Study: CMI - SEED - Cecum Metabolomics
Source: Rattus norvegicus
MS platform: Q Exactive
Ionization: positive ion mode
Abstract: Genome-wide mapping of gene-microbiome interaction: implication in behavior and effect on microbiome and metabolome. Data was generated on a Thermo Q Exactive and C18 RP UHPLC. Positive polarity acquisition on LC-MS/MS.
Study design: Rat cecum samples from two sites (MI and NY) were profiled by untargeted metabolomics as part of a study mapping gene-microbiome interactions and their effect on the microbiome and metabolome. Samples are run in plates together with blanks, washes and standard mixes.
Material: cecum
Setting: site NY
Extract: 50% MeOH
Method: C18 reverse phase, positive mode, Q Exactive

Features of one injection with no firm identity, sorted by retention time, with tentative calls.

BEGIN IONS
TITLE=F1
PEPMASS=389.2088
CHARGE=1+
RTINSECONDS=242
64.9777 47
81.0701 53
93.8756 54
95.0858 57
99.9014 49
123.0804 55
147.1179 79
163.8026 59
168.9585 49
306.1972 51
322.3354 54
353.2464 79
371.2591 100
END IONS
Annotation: Ion formula probably C21H34KO4+. This ion alone may not settle the call.

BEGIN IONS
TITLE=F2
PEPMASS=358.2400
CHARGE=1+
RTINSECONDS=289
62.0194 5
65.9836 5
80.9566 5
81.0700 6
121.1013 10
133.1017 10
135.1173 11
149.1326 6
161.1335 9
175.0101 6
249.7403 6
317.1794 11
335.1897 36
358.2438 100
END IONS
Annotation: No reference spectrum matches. No formula scored well. Small ions: 149.1326 C11H17+, 135.1173 C10H15+, 133.1017 C10H13+, 121.1013 C9H13+, 81.0700 C6H9+.

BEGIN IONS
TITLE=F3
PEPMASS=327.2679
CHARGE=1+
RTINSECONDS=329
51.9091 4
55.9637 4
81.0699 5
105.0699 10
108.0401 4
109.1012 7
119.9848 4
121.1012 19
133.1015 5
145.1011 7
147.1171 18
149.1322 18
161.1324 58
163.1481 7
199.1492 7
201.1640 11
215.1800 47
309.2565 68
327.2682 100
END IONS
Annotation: Peaks explained: 215.1800 C16H23+, 161.1324 C12H17+. The ion is C23H35O+. Class: Steroids and steroid derivatives. Estimated probability 0.98.
Possible structures (probability): C=C1C=CCC23CCC4C(CCC5CC(O)CCC54C)C2CCC13 as [M+H]+: 17%; C#CC(C)C1CCC2C3CC=C4CC(O)CCC4(C)C3CCC12C as [M+H]+: 9%; CC1CC(O)CC2CCC3=C4CCC5CCCCC5C4=CCC3C12 as [M+H]+: 5%; C=C=CC(O)C1CCC2C3CCC4CC(O)CCC4(C)C3CCC12C as [M+H-H2O]+: 4%; none of these: 65%
